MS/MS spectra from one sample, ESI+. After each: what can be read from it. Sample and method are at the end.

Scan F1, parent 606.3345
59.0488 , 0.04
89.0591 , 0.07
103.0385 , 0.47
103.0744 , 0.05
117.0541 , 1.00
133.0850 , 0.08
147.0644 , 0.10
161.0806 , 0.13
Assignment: [M+NH4]+ of C25H48O15, probably COC(=O)COCCOCCOCCOCCOCCOCCOCCOCCOCCOCCOCC(=O)O. Elutes at 281 s.
Candidates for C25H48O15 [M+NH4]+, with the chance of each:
- COC(=O)COCCOCCOCCOCCOCCOCCOCCOCCOCCOCCOCC(=O)O 71%
- not listed 29%
Annotated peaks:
- 161.0806 = C7H13O4+ (*CCOCCOCC(=O)OC)
- 147.0644 = C6H11O4+
- 133.0850 = C6H13O3+
- 117.0541 = C5H9O3+ (*CCOCC(=O)OC)
- 103.0744 = C5H11O2+
- 103.0385 = C4H7O3+
- 89.0591 = C4H9O2+
- 59.0488 = C3H7O+

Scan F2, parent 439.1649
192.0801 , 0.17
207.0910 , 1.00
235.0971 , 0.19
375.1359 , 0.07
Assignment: [M+H]+ of C22H23ClN6O2; a weak lead is CC(O)CCc1nc(Cl)c(CO)n1Cc1ccc(-c2ccccc2-c2nn[nH]n2)cc1 or something close to it. Elutes at 320 s.
Candidates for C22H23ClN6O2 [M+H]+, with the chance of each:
- CC(O)CCc1nc(Cl)c(CO)n1Cc1ccc(-c2ccccc2-c2nn[nH]n2)cc1 41%
- CCCC(O)c1nc(Cl)c(CO)n1Cc1ccc(-c2ccccc2-c2nn[nH]n2)cc1 6%
- not listed 53%
Annotated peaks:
- 235.0971 = C14H11N4+
- 207.0910 = C14H11N2+
- 192.0801 = C14H10N+

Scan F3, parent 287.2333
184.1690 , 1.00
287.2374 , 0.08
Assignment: Tentative composition C15H31N2O3+. Elutes at 291 s.
Candidates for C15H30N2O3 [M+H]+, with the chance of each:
- carboxymethyl-dimethyl-[3-(octanoylamino)propyl]azanium, CCCCCCCC(=O)NCCC[N+](C)(C)CC(=O)[O-] 49%
- not listed 51%
Annotated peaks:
- 184.1690 = C11H22NO+

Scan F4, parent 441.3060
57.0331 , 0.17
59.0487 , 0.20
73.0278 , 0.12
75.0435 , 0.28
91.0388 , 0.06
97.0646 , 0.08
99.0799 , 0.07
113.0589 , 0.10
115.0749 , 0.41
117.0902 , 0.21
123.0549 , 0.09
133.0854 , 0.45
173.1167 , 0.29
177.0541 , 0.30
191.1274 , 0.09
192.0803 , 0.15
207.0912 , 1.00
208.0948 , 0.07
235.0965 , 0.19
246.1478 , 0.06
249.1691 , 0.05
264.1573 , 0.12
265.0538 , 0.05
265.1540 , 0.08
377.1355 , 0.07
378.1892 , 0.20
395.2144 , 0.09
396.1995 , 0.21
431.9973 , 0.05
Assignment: C21H45O9+; most likely C21H44O9 as [M+H]+. No structure assigned. Elutes at 318 s.
Annotated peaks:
- 249.1691 = C12H25O5+
- 191.1274 = C9H19O4+
- 177.0541 = C10H9O3+
- 173.1167 = C9H17O3+
- 133.0854 = C6H13O3+
- 117.0902 = C6H13O2+
- 115.0749 = C6H11O2+
- 113.0589 = C6H9O2+
- 99.0799 = C6H11O+
- 97.0646 = C6H9O+
- 91.0388 = C3H7O3+
- 75.0435 = C3H7O2+
- 73.0278 = C3H5O2+
- 59.0487 = C3H7O+
- 57.0331 = C3H5O+

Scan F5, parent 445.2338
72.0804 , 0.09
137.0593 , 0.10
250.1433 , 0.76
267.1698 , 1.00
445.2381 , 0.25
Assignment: Tentatively JBIR-94, COc1cc(CCC(=O)NCCCCNC(=O)CCc2ccc(O)c(OC)c2)ccc1O (C24H32N2O6, [M+H]+). Elutes at 289 s.
Candidates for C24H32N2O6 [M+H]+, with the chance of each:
- JBIR-94, COc1cc(CCC(=O)NCCCCNC(=O)CCc2ccc(O)c(OC)c2)ccc1O 68%
- not listed 32%
Annotated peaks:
- 267.1698 = C14H23N2O3+
- 250.1433 = C14H20NO3+
- 137.0593 = C8H9O2+
- 72.0804 = C4H10N+

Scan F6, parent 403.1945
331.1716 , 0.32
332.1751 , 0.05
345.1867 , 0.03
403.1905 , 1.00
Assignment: C17H32NaO9+; most likely C17H32O9 as [M+Na]+. No structure assigned. Elutes at 324 s.
Candidates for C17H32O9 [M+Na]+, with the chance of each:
- C=CCOCCOCCOCCOCCOCCOCCOCC(=O)O 21%
- C=COCCOCCOCCOCCOCCOCCOCCC(=O)O 13%
- C=CC(=O)OCCOCCOCCOCCOCCOCCOCCO 4%
- not listed 62%
Annotated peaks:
- 403.1905 = C17H32NaO9+ (precursor)
- 345.1867 = C15H30NaO7+ (loss of C2H2O2)
- 331.1716 = C14H28NaO7+ (loss of C3H4O2)

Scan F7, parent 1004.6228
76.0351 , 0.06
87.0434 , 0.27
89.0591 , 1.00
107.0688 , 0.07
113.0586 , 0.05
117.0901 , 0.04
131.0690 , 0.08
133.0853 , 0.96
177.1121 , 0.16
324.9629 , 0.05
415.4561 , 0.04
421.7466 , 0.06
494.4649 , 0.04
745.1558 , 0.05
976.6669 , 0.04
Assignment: [M+NH4]+ of C44H90O23, probably OCCOCCOCCOCCOCCOCCOCCOCCOCCOCCOCCOCCOCCOCCOCCOCCOCCOCCOCCOCCOCCOCCO. Elutes at 305 s.
Candidates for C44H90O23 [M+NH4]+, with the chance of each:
- OCCOCCOCCOCCOCCOCCOCCOCCOCCOCCOCCOCCOCCOCCOCCOCCOCCOCCOCCOCCOCCOCCO 73%
- not listed 27%
Annotated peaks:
- 177.1121 = C8H17O4+ (*CCOCCOCCOCCO)
- 133.0853 = C6H13O3+ (*CCOCCOCCO)
- 131.0690 = C6H11O3+
- 117.0901 = C6H13O2+
- 113.0586 = C6H9O2+
- 89.0591 = C4H9O2+ (*CCOCCO)
- 87.0434 = C4H7O2+

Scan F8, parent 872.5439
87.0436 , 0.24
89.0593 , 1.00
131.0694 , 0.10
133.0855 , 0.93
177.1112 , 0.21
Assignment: [M+NH4]+ of C38H78O20, probably OCCOCCOCCOCCOCCOCCOCCOCCOCCOCCOCCOCCOCCOCCOCCOCCOCCOCCOCCO. Elutes at 290 s.
Candidates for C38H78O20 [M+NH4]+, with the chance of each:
- OCCOCCOCCOCCOCCOCCOCCOCCOCCOCCOCCOCCOCCOCCOCCOCCOCCOCCOCCO 72%
- not listed 28%
Annotated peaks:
- 177.1112 = C8H17O4+ (*CCOCCOCCOCCO)
- 133.0855 = C6H13O3+ (*CCOCCOCCO)
- 131.0694 = C6H11O3+
- 89.0593 = C4H9O2+ (*CCOCCO)
- 87.0436 = C4H7O2+

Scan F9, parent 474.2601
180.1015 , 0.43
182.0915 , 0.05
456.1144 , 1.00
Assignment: Tentative composition C25H36N3O6+. A better scan would help confirm this. Much of the strong signal is not assigned to this ion. Elutes at 333 s.

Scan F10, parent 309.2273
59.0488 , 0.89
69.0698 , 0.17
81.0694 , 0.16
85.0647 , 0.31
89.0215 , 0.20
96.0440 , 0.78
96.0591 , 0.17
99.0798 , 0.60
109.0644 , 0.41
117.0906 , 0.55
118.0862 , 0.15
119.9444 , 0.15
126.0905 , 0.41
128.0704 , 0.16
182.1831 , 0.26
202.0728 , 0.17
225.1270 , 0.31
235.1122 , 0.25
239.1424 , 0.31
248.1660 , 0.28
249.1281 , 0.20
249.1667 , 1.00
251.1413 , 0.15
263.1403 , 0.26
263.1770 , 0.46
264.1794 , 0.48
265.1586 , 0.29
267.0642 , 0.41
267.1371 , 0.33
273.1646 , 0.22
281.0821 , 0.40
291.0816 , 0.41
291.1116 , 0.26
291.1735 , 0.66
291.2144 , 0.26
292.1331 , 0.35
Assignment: Composition C15H33O6+; not identified further. A better scan would help confirm this. Elutes at 301 s.

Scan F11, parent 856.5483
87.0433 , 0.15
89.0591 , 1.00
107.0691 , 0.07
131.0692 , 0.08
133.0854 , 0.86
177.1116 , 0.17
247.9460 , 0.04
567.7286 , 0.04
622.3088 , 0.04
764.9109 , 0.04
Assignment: Tentative composition C38H82NO19+. Class: Organooxygen compounds. Elutes at 284 s.
Candidates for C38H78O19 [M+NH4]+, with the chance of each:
- CCC(CO)(COCCOCCOCCOCCOCCOCCOCCOCCO)COCCOCCOCCOCCOCCOCCOCCOCCO (in silico) 8%
- OCCOCCOCCOCCOCCOCCOCCOCCOCCCCOCCOCCOCCOCCOCCOCCOCCOCCOCCO 4%
- not listed 88%
Annotated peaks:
- 177.1116 = C8H17O4+
- 133.0854 = C6H13O3+
- 131.0692 = C6H11O3+
- 107.0691 = C4H11O3+
- 89.0591 = C4H9O2+
- 87.0433 = C4H7O2+

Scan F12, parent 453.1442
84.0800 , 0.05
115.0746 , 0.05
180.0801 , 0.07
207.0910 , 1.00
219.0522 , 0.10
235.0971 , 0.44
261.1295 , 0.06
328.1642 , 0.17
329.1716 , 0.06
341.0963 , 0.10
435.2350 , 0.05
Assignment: C22H22ClN6O3+; most likely C22H21ClN6O3 as [M+H]+. No structure assigned. A better scan would help confirm this. Elutes at 337 s.
Annotated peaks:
- 235.0971 = C14H11N4+
- 219.0522 = C8H12ClN2O3+
- 207.0910 = C14H11N2+
- 180.0801 = C13H10N+
- 115.0746 = C6H11O2+
- 84.0800 = C5H10N+

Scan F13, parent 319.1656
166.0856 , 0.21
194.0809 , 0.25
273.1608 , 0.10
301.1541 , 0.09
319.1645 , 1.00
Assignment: C17H23N2O4+; most likely C17H22N2O4 as [M+H]+. No structure assigned. Elutes at 309 s.
Annotated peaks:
- 319.1645 = C17H23N2O4+ (precursor)
- 301.1541 = C17H21N2O3+ (loss of H2O)
- 194.0809 = C10H12NO3+
- 166.0856 = C9H12NO2+

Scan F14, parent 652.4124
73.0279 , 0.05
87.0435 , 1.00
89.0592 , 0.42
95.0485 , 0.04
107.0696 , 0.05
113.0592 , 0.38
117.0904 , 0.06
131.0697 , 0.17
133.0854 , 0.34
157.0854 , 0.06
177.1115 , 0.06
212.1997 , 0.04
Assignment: Tentatively HO-PEG14-OH, OCCOCCOCCOCCOCCOCCOCCOCCOCCOCCOCCOCCOCCOCCO (C28H58O15, [M+NH4]+). Class: Organooxygen compounds. Elutes at 293 s.
Candidates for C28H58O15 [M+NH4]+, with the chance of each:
- HO-PEG14-OH, OCCOCCOCCOCCOCCOCCOCCOCCOCCOCCOCCOCCOCCOCCO 69%
- not listed 31%
Annotated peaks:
- 212.1997 = C13H26NO+
- 177.1115 = C8H17O4+
- 157.0854 = C8H13O3+
- 133.0854 = C6H13O3+
- 131.0697 = C6H11O3+
- 117.0904 = C6H13O2+
- 113.0592 = C6H9O2+
- 107.0696 = C4H11O3+
- 95.0485 = C6H7O+
- 89.0592 = C4H9O2+
- 87.0435 = C4H7O2+
- 73.0279 = C3H5O2+

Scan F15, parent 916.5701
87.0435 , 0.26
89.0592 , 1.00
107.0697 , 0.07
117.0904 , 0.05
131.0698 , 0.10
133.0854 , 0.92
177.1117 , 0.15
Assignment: [M+NH4]+ of C40H82O21, probably OCCOCCOCCOCCOCCOCCOCCOCCOCCOCCOCCOCCOCCOCCOCCOCCOCCOCCOCCOCCO. Class: Organooxygen compounds. Elutes at 296 s.
Candidates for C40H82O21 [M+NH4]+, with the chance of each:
- OCCOCCOCCOCCOCCOCCOCCOCCOCCOCCOCCOCCOCCOCCOCCOCCOCCOCCOCCOCCO 77%
- not listed 23%
Annotated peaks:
- 177.1117 = C8H17O4+ (*CCOCCOCCOCCO)
- 133.0854 = C6H13O3+ (*CCOCCOCCO)
- 131.0698 = C6H11O3+
- 117.0904 = C6H13O2+
- 107.0697 = C4H11O3+ (*OCCOCCO)
- 89.0592 = C4H9O2+ (*CCOCCO)
- 87.0435 = C4H7O2+

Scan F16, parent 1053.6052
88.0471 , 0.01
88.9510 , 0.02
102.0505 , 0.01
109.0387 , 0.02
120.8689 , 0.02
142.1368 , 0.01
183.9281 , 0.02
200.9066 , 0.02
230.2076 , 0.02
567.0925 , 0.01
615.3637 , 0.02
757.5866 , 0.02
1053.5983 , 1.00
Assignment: Tentative composition C46H94NaO24+. Another ion of the same compound would help confirm this. Elutes at 310 s.

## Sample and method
Source given for the study: environmental samples
Mass spectrometer: LTQ Orbitrap Elite
Preparation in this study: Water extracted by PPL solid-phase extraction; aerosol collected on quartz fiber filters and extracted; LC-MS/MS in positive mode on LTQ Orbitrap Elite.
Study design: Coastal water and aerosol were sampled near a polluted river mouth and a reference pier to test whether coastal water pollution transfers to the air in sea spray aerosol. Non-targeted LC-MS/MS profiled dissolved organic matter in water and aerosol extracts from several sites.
Sample metadata: site: Tijuana River; extract: PPL solid-phase extraction; method: LC-MS/MS positive mode, LTQ Orbitrap Elite; latitude and longitude as deposited: 32.55 N, 117.08 W; setting: river water (Tijuana River); material: seawater or river water
Project: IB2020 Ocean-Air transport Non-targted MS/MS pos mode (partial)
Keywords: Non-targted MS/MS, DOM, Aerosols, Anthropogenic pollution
